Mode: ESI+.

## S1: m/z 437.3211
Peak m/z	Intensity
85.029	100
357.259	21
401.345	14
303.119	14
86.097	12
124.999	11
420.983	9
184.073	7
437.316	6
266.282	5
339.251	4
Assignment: By mass alone: 86.097 C5H12N+, 85.029 C4H5O2+. Formula: undetermined. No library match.

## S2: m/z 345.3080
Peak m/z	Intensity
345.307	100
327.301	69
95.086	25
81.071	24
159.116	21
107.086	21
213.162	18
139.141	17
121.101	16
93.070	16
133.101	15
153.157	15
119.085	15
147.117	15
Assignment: By mass alone: 133.101 C10H13+, 121.101 C9H13+, 107.086 C8H11+, 95.086 C7H11+, 93.070 C7H9+, 81.071 C6H9+. Formula: undetermined. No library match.

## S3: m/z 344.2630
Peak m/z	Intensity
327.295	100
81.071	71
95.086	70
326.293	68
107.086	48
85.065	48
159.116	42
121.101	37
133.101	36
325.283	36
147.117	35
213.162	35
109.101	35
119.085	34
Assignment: Ion formula probably C19H38NO2S+. This scan alone may not settle the call. Estimated probability 0.63.
Peaks:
81.071 C6H9+
85.065 C5H9O+
95.086 C7H11+
107.086 C8H11+
109.101 C8H13+
119.085 C9H11+
121.101 C9H13+
133.101 C10H13+
147.117 C11H15+

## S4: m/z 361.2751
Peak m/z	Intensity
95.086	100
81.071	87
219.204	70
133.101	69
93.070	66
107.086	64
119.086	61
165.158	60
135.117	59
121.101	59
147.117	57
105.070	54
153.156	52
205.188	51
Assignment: By mass alone: 147.117 C11H15+, 119.086 C9H11+, 107.086 C8H11+, 105.070 C8H9+, 95.086 C7H11+, 93.070 C7H9+, 81.071 C6H9+. Formula: undetermined. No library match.

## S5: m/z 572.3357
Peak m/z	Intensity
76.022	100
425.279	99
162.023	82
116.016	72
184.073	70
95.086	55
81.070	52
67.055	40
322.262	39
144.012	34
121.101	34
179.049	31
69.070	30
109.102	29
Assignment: By mass alone: 109.102 C8H13+, 95.086 C7H11+, 81.070 C6H9+, 69.070 C5H9+, 67.055 C5H7+. Formula: undetermined. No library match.

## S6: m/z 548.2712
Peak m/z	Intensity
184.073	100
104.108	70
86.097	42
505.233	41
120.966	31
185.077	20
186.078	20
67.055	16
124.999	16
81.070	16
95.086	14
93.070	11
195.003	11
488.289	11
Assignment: Ion formula probably C27H44NNaO7P+. Estimated probability 0.82.
Peaks:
67.055 C5H7+
81.070 C6H9+
86.097 C5H12N+
93.070 C7H9+
95.086 C7H11+
104.108 C5H14NO+
184.073 C9H12O4+•
195.003 C3H9NaO6P+
505.233 C25H39NaO7P+ (C2H5N lost)

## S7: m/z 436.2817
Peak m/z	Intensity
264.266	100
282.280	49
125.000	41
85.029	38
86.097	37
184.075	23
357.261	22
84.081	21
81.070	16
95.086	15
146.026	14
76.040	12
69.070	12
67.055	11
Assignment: Ion formula C23H43KNO4+; adduct and structure open. This ion alone may not settle the call. Estimated probability 0.91.
Peaks:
67.055 C5H7+
69.070 C5H9+
76.040 C2H6NO2+
81.070 C6H9+
84.081 C5H10N+
85.029 C4H5O2+
86.097 C5H12N+
95.086 C7H11+
125.000 C4H6KO2+
184.075 C7H15KNO2+
282.280 C18H36NO+

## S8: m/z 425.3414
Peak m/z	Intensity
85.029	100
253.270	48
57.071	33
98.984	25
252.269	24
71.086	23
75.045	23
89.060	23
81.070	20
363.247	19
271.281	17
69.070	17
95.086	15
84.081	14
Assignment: By mass alone: 95.086 C7H11+, 89.060 C4H9O2+, 85.029 C4H5O2+, 84.081 C5H10N+, 81.070 C6H9+, 75.045 C3H7O2+, 71.086 C5H11+, 69.070 C5H9+, 57.071 C4H9+. Often a marker: 89.060 (polyethylene glycol unit); isomers are possible. Formula: undetermined. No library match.

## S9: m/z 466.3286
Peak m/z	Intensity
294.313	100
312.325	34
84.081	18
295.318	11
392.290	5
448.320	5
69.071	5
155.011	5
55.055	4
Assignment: Ion formula C23H49NO6P+; adduct and structure open.

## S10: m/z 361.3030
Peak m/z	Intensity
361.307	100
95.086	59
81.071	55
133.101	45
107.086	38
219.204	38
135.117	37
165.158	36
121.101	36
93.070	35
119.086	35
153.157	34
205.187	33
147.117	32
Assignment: By mass alone: 147.117 C11H15+, 121.101 C9H13+, 119.086 C9H11+, 107.086 C8H11+, 95.086 C7H11+, 93.070 C7H9+, 81.071 C6H9+. Formula: undetermined. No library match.

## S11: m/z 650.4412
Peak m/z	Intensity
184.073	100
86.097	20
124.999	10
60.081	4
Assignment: A weak lead: PC 25:1;O, C33H65NO9P, [M]+. Estimated probability 0.69.
Peaks:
60.081 C3H10N+
86.097 C5H12N+
124.999 C2H6O4P+
184.073 C5H15NO4P+

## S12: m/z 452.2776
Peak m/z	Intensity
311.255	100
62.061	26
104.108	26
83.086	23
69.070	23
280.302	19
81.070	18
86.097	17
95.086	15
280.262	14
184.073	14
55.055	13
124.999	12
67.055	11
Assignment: Ion formula C21H43NO7P+; adduct and structure open. Estimated probability 1.00.
Peaks:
55.055 C4H7+
62.061 C2H8NO+
67.055 C5H7+
69.070 C5H9+
81.070 C6H9+
83.086 C6H11+
86.097 C5H12N+
95.086 C7H11+
104.108 C5H14NO+
280.302 C19H38N+

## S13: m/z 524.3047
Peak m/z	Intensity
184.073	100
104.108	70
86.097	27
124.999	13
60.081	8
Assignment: By mass alone: 104.108 C5H14NO+, 86.097 C5H12N+, 60.081 C3H10N+. Often a marker: 104.108 (choline); isomers are possible. Formula: undetermined. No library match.

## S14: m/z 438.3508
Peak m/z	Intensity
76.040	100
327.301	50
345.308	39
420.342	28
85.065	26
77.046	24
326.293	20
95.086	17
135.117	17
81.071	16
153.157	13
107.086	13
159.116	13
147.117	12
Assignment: Losses from the precursor: H2O to 420.342. By mass alone: 147.117 C11H15+, 135.117 C10H15+, 107.086 C8H11+, 95.086 C7H11+, 85.065 C5H9O+, 81.071 C6H9+, 76.040 C2H6NO2+. Formula: undetermined. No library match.

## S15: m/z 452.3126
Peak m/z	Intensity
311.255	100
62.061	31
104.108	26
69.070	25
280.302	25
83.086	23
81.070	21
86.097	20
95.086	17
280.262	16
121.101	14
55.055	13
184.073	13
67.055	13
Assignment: Ion formula probably C22H47NO6P+. Likely class: Glycerophospholipids. Estimated probability 0.82.
Peaks:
55.055 C4H7+
62.061 C2H8NO+
67.055 C5H7+
69.070 C5H9+
81.070 C6H9+
83.086 C6H11+
86.097 C5H12N+
95.086 C7H11+
104.108 C5H14NO+
280.302 C19H38N+

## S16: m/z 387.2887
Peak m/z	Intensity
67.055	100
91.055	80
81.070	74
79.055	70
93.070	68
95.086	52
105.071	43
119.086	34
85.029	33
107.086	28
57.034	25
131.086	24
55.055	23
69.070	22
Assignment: A weak lead: MG 22:5, C25H40O4, [M+H-H2O]+. Estimated probability 0.59.
Peaks:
55.055 C4H7+
57.034 C3H5O+
67.055 C5H7+
69.070 C5H9+
79.055 C6H7+
81.070 C6H9+
85.029 C4H5O2+
91.055 C7H7+
93.070 C7H9+
95.086 C7H11+
105.071 C8H9+
107.086 C8H11+
119.086 C9H11+
131.086 C10H11+

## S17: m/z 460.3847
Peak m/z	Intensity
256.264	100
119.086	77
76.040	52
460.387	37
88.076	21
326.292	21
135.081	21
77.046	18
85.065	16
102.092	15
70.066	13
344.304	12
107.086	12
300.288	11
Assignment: By mass alone: 135.081 C9H11O+, 119.086 C9H11+, 107.086 C8H11+, 102.092 C5H12NO+, 88.076 C4H10NO+, 85.065 C5H9O+, 76.040 C2H6NO2+, 70.066 C4H8N+. Formula: undetermined. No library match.

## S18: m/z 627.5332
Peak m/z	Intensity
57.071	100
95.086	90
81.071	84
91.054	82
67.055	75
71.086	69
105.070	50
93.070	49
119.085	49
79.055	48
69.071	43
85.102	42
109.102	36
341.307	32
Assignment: Ion formula probably C41H71O4+. Estimated probability 0.51.
Peaks:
57.071 C4H9+
67.055 C5H7+
69.071 C5H9+
71.086 C5H11+
79.055 C6H7+
81.071 C6H9+
85.102 C6H13+
91.054 C7H7+
93.070 C7H9+
95.086 C7H11+
105.070 C8H9+
109.102 C8H13+
341.307 C21H41O3+

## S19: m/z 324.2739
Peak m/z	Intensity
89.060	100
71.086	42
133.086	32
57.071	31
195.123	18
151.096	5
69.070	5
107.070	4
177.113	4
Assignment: [M+NH4]+ of C16H34O5; best candidate, uncertain: CCCCCCCCOCCOCCOCCOCCO. Likely class: Organooxygen compounds. Estimated probability 0.64.
Peaks:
57.071 C4H9+
69.070 C5H9+
71.086 C5H11+
89.060 C4H9O2+
107.070 C4H11O3+
133.086 C6H13O3+
177.113 C8H17O4+
195.123 C8H19O5+
Possible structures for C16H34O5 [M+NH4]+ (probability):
0.64 CCCCCCCCOCCOCCOCCOCCO
0.36 other

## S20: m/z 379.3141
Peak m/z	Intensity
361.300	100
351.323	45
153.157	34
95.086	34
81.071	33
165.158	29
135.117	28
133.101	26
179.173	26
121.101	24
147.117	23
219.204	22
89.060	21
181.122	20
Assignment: By mass alone: 147.117 C11H15+, 121.101 C9H13+, 95.086 C7H11+, 89.060 C4H9O2+, 81.071 C6H9+. Often a marker: 89.060 (polyethylene glycol unit); isomers are possible. Formula: undetermined. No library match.

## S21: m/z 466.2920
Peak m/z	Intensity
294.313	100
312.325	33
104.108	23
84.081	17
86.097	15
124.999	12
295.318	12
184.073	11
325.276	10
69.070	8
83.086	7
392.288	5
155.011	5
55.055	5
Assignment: Ion formula C22H45NO7P+; adduct and structure open.

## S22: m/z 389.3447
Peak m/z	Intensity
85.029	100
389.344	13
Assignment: By mass alone: 85.029 C4H5O2+. Candidate ion formulas, none certain: C23H49O2S+ (score 0.25, explains 80%). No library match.

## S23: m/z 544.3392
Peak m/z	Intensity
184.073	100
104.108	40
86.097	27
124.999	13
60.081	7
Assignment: Ion formula probably C26H52NNaO7P+. Likely class: Glycerophospholipids. This ion alone may not settle the call. Estimated probability 0.85.
Peaks:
60.081 C3H10N+
86.097 C5H12N+
104.108 C5H14NO+

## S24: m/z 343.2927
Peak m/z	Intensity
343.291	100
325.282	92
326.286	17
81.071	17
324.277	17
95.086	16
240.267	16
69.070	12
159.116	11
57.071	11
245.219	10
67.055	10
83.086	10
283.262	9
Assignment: By mass alone: 95.086 C7H11+, 83.086 C6H11+, 81.071 C6H9+, 69.070 C5H9+, 67.055 C5H7+, 57.071 C4H9+. Formula: undetermined. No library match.

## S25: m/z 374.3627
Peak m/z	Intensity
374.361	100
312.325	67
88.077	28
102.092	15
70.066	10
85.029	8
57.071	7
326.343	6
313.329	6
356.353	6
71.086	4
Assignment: By mass alone: 102.092 C5H12NO+, 88.077 C4H10NO+, 85.029 C4H5O2+, 71.086 C5H11+, 70.066 C4H8N+, 57.071 C4H9+. Often a marker: 70.066 (proline immonium); isomers are possible. Formula: undetermined. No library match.

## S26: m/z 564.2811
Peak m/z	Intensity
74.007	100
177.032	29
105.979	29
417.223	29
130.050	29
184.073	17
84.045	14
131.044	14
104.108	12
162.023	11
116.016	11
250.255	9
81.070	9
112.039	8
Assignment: By mass alone: 130.050 C5H8NO3+, 112.039 C5H6NO2+, 104.108 C5H14NO+, 84.045 C4H6NO+, 81.070 C6H9+. Formula: undetermined. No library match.

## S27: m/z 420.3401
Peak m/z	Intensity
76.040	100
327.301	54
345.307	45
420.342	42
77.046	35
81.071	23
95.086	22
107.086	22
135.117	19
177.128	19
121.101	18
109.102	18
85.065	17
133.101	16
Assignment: By mass alone: 135.117 C10H15+, 109.102 C8H13+, 107.086 C8H11+, 95.086 C7H11+, 85.065 C5H9O+, 81.071 C6H9+, 76.040 C2H6NO2+. Formula: undetermined. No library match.

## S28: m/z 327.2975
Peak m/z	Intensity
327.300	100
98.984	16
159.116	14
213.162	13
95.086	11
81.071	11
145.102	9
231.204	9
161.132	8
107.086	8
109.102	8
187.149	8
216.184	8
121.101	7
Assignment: By mass alone: 121.101 C9H13+, 109.102 C8H13+, 107.086 C8H11+, 95.086 C7H11+, 81.071 C6H9+. Formula: undetermined. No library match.

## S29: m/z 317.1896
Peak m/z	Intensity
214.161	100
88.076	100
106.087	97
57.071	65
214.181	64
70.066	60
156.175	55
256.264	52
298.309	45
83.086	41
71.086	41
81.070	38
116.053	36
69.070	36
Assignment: Ion formula probably C15H29N2O3S+. This spectrum alone may not be enough to confirm it. Estimated probability 0.64.
Peaks:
57.071 C4H9+
69.070 C5H9+
70.066 C4H8N+
71.086 C5H11+
81.070 C6H9+
83.086 C6H11+
88.076 C4H10NO+
106.087 C4H12NO2+
116.053 C5H10NS+
156.175 C10H22N+
214.181 C12H24NO2+

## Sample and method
Study organism: Rattus norvegicus
Mass spectrometer: Thermo Q Exactive HF-X Orbitrap
Preparation in this study: Cells washed with PBS, quenched in methanol, extracted with methanol:water 4:1 by freeze-thaw, reconstituted in methanol:water 7:3. HSS T3 reversed-phase UPLC, Q Exactive HF-X, positive and negative ESI, full scan m/z 75-1000 with data-dependent MS2.
Sample metadata: method: positive ion mode, reversed phase HSS T3; chromatography: Reversed phase; ACQUITY UPLC HSS T3 (100 x 2.1mm,1.8um); material: Rat H9C2 cell line
Title: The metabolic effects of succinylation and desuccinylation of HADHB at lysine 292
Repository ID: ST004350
